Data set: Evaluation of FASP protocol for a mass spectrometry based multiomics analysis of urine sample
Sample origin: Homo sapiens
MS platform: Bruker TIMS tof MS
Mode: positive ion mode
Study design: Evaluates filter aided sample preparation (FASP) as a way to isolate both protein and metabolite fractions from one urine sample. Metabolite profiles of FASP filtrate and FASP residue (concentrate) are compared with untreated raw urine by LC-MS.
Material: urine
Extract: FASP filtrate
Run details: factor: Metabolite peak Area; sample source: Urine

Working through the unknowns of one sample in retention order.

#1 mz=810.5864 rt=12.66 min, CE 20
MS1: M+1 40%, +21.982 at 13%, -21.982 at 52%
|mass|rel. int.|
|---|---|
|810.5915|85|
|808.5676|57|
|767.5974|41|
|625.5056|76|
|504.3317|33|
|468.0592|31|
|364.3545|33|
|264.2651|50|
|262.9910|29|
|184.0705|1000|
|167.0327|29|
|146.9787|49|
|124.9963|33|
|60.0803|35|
Ion C46H85NO8P+, likely [M+H]+ of C46H84NO8P; structure open. Likely class: Glycerophospholipids. A better scan would help confirm this. (p = 0.88).
Fragment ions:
810.5915 C46H85NO8P+ (precursor)
767.5974 C45H84O7P+ (HNCO lost)
264.2651 C18H34N+
184.0705 C5H15NO4P+

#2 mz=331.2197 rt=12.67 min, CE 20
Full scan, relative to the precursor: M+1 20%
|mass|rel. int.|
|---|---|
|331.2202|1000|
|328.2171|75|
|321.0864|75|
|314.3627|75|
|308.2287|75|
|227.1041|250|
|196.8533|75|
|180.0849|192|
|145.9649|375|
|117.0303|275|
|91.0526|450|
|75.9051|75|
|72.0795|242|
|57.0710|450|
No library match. No formula scored well. Fragments with one fitting formula: 72.0795 C4H10N+, 57.0710 C4H9+.

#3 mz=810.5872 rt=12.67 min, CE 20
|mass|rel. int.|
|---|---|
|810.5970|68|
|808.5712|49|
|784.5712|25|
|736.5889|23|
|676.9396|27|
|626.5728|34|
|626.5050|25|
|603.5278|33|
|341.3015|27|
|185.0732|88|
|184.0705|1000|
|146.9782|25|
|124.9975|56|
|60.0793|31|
Ion C46H85NO8P+, likely [M+H]+ of C46H84NO8P; structure open. Likely class: Glycerophospholipids. A better scan would help confirm this. (p = 0.84) The spectrum may be mixed.
Fragment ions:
810.5970 C46H85NO8P+ (precursor)
184.0705 C5H15NO4P+
124.9975 C2H6O4P+

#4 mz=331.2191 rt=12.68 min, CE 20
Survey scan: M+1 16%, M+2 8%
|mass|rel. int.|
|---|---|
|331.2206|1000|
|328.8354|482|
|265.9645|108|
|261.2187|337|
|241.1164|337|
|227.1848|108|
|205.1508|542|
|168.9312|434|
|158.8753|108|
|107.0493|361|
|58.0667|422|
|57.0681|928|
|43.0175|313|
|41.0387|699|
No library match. No formula scored well. Fragments with one fitting formula: 58.0667 C3H8N+, 57.0681 C4H9+, 43.0175 C2H3O+, 41.0387 C3H5+.

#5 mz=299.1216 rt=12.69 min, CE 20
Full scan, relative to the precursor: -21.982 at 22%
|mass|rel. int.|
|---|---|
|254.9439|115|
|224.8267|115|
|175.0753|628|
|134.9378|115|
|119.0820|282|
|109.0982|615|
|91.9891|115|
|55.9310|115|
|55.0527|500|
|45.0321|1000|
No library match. Candidate ion formulas, none certain: C16H20NaO4+ (score 0.17, explains 75%). Fragments with one fitting formula: 55.0527 C4H7+, 45.0321 C2H5O+.

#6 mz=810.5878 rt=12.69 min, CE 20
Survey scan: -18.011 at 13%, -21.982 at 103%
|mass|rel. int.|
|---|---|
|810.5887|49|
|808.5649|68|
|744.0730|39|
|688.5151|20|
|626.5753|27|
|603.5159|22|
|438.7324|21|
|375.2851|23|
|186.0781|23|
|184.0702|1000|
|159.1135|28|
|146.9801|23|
Probably PC 38:4, C46H84NO8P, as [M+H]+. (p = 0.77).
Fragment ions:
810.5887 C46H85NO8P+ (precursor)
184.0702 C5H15NO4P+

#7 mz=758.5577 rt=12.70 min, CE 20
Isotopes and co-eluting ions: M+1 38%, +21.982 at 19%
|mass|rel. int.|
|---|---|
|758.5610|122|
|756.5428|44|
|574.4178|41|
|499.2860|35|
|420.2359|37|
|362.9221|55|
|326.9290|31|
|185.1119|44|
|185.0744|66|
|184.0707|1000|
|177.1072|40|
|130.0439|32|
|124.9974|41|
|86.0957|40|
Probably PC 34:2, C42H80NO8P, as [M+H]+. A better scan would help confirm this. (p = 0.89).
Fragment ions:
758.5610 C42H81NO8P+ (precursor)
574.4178 C31H61NO6P+
184.0707 C5H15NO4P+
124.9974 C2H6O4P+

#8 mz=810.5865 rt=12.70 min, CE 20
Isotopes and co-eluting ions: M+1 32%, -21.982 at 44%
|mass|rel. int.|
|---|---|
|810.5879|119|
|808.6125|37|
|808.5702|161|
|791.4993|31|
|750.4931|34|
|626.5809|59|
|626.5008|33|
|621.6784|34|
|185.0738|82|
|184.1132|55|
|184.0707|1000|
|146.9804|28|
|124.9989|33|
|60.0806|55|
Ion C46H85NO8P+, likely [M+H]+ of C46H84NO8P; structure open. Likely class: Glycerophospholipids. A better scan would help confirm this. (p = 0.86).
Fragment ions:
810.5879 C46H85NO8P+ (precursor)
184.1132 C13H14N+
184.0707 C5H15NO4P+
60.0806 C3H10N+

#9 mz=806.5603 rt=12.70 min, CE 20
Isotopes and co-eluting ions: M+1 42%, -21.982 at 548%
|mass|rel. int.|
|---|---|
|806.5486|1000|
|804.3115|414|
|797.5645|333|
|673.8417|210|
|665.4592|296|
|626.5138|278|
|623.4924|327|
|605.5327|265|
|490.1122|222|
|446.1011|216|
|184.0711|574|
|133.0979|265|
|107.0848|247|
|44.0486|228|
Ion formula probably C46H81NO8P+. A better scan would help confirm this.

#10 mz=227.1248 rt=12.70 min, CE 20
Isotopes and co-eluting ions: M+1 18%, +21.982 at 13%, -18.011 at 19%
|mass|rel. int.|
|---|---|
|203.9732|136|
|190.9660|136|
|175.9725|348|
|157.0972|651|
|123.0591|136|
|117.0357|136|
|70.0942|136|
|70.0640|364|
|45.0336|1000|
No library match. No formula scored well. Fragments with one fitting formula: 70.0640 C4H8N+, 45.0336 C2H5O+. Possible markers: 70.0640 (proline immonium).

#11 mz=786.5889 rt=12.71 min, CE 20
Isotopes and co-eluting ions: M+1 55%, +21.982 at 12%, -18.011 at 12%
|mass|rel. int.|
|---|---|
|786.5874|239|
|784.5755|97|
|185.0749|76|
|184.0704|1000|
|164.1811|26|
Ion formula probably C44H85NO8P+. A better scan would help confirm this. (p = 0.80).
Fragment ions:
786.5874 C44H85NO8P+ (precursor)
184.0704 C5H15NO4P+

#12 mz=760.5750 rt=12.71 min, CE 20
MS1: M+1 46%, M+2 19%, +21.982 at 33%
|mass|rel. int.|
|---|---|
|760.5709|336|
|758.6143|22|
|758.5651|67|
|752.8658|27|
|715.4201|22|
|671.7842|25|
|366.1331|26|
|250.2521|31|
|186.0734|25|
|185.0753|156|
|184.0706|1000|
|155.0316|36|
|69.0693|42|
Ion C42H83NO8P+, likely [M+H]+ of C42H82NO8P; structure open. Likely class: Glycerophospholipids. A better scan would help confirm this. (p = 0.78).
Fragment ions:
184.0706 C5H15NO4P+
69.0693 C5H9+

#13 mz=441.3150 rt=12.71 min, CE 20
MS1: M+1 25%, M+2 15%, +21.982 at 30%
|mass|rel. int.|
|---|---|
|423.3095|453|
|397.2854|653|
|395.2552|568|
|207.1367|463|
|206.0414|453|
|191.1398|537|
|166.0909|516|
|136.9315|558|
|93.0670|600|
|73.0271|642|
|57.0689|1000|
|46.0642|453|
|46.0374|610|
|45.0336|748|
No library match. No formula scored well. Fragments with one fitting formula: 73.0271 C3H5O2+, 57.0689 C4H9+, 46.0642 C2H8N+, 45.0336 C2H5O+.

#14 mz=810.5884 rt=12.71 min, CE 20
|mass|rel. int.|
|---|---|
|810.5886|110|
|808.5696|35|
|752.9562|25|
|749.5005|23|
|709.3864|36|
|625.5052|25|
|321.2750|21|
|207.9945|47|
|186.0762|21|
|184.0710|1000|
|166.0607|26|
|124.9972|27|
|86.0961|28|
Ion C46H85NO8P+, likely [M+H]+ of C46H84NO8P; structure open. Likely class: Glycerophospholipids. A better scan would help confirm this. (p = 0.87) The spectrum may be mixed.
Fragment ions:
810.5886 C46H85NO8P+ (precursor)
184.0710 C5H15NO4P+

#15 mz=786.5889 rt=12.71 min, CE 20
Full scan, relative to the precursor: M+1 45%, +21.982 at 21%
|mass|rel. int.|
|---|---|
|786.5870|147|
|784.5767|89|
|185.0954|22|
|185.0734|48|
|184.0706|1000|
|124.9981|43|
Ion formula probably C44H85NO8P+. Likely class: Glycerophospholipids. A better scan would help confirm this. (p = 0.88).
Fragment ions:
184.0706 C5H15NO4P+
124.9981 C2H6O4P+

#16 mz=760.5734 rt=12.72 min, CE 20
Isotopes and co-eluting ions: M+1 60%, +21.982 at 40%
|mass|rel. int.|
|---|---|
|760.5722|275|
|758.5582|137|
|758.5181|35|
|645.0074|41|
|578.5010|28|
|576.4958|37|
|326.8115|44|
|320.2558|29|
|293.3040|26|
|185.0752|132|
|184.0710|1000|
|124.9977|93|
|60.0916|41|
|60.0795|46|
Ion C42H83NO8P+, likely [M+H]+ of C42H82NO8P; structure open. A better scan would help confirm this. (p = 0.75).
Fragment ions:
760.5722 C42H83NO8P+ (precursor)
184.0710 C5H15NO4P+
124.9977 C2H6O4P+
60.0795 C3H10N+

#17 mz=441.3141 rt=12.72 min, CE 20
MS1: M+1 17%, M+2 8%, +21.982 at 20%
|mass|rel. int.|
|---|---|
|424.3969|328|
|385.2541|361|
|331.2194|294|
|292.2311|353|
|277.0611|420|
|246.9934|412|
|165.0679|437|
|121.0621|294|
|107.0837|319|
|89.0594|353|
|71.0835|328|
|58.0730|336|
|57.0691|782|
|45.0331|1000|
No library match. No formula scored well. Precursor loses C4H8 to 385.2541. Fragments with one fitting formula: 89.0594 C4H9O2+, 71.0835 C5H11+, 57.0691 C4H9+, 45.0331 C2H5O+. Possible markers: 89.0594 (polyethylene glycol unit).

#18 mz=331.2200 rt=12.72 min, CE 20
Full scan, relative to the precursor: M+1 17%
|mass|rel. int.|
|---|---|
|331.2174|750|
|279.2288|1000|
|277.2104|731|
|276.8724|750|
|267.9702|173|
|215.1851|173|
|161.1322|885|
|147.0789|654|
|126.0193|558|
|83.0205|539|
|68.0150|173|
Ion formula probably C16H31N2O5+. The call may need more than this one scan. (p = 0.73).
Fragment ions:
331.2174 C16H31N2O5+ (precursor)
277.2104 C13H29N2O4+ (C3H2O lost)
161.1322 C12H17+
147.0789 C10H11O+
126.0193 C5H4NO3+
Possible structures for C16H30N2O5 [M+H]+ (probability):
NCCCCC(NC(=O)CCCCCCCCC(=O)O)C(=O)O (in silico): 0.06
NC(CCCCNC(=O)CCCCCCCCC(=O)O)C(=O)O (in silico): 0.04
not listed: 0.90

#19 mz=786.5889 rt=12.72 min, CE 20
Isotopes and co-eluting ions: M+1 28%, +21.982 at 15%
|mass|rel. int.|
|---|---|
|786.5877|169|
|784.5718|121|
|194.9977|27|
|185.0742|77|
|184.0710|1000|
Ion formula probably C44H85NO8P+. A better scan would help confirm this. (p = 0.83).
Fragment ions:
786.5877 C44H85NO8P+ (precursor)
184.0710 C5H15NO4P+

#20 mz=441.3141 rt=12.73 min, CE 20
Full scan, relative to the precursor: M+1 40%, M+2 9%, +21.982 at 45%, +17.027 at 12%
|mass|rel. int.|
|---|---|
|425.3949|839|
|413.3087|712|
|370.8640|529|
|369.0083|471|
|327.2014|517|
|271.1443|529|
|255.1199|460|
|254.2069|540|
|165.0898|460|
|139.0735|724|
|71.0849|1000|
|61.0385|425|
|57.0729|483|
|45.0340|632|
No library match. No formula scored well. Fragments with one fitting formula: 71.0849 C5H11+, 45.0340 C2H5O+.

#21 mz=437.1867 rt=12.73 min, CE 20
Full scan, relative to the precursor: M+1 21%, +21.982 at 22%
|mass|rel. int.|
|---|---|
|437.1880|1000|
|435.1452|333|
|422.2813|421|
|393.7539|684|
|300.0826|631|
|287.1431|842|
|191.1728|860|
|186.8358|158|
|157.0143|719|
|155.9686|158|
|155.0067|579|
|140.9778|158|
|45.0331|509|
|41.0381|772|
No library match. No formula scored well. Fragments with one fitting formula: 45.0331 C2H5O+, 41.0381 C3H5+.

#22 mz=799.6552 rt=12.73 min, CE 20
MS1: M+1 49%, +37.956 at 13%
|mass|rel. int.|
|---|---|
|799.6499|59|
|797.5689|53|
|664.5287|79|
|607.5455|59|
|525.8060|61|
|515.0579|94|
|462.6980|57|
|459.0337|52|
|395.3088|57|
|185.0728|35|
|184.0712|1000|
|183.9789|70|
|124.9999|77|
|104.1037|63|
Probably SM 41:2;O2, C46H91N2O6P, as [M+H]+. A better scan would help confirm this. (p = 0.71).
Fragment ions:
184.0712 C5H15NO4P+
124.9999 C2H6O4P+

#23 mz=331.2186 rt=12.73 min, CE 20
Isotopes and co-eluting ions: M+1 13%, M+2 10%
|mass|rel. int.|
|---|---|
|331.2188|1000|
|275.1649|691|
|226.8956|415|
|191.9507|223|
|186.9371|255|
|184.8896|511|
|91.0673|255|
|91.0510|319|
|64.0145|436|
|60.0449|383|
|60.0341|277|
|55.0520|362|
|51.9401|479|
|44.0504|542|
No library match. No formula scored well. Fragments with one fitting formula: 60.0449 C2H6NO+, 55.0520 C4H7+, 44.0504 C2H6N+.

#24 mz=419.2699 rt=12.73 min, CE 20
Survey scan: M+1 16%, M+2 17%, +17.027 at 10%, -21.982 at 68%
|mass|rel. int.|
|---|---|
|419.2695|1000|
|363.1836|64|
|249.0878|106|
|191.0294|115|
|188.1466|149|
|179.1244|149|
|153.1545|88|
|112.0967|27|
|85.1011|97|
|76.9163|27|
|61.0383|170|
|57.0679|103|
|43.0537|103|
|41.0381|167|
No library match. No formula scored well. Fragments with one fitting formula: 85.1011 C6H13+, 57.0679 C4H9+, 43.0537 C3H7+, 41.0381 C3H5+.

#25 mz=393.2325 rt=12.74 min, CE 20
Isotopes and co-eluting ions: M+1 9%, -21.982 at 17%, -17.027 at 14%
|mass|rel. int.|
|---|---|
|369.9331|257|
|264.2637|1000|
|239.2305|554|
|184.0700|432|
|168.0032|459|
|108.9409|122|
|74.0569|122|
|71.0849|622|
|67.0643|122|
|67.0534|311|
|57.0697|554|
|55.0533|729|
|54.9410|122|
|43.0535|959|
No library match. No formula scored well. Fragments with one fitting formula: 71.0849 C5H11+, 57.0697 C4H9+, 55.0533 C4H7+, 43.0535 C3H7+.

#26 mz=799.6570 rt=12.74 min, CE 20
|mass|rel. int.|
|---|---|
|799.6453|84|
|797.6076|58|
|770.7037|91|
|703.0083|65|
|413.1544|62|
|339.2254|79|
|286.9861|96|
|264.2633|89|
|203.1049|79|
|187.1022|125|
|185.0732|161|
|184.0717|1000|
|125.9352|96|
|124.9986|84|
Probably SM 41:2;O2, C46H91N2O6P, as [M+H]+. (p = 0.75) The spectrum may be mixed.
Fragment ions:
203.1049 C13H15O2+
184.0717 C5H15NO4P+

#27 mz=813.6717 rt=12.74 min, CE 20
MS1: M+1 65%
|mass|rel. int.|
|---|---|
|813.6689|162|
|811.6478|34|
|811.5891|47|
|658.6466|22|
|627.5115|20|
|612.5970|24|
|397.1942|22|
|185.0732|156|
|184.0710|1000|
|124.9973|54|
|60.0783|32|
Probably SM 42:2;O2, C47H93N2O6P, as [M+H]+. (p = 0.89).
Fragment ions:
184.0710 C5H15NO4P+

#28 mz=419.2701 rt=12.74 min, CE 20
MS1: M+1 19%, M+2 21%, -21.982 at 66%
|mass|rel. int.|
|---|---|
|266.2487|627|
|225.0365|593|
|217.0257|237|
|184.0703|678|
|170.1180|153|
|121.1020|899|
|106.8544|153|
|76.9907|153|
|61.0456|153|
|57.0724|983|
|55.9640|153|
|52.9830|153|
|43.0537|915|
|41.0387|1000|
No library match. No formula scored well. Fragments with one fitting formula: 121.1020 C9H13+, 43.0537 C3H7+, 41.0387 C3H5+.

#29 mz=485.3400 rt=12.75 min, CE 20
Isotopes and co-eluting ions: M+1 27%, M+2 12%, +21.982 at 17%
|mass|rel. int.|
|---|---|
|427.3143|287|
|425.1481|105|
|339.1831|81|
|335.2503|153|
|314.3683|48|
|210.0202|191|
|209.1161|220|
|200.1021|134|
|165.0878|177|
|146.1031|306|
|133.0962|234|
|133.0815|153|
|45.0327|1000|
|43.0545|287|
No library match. No formula scored well. Fragments with one fitting formula: 45.0327 C2H5O+, 43.0545 C3H7+.
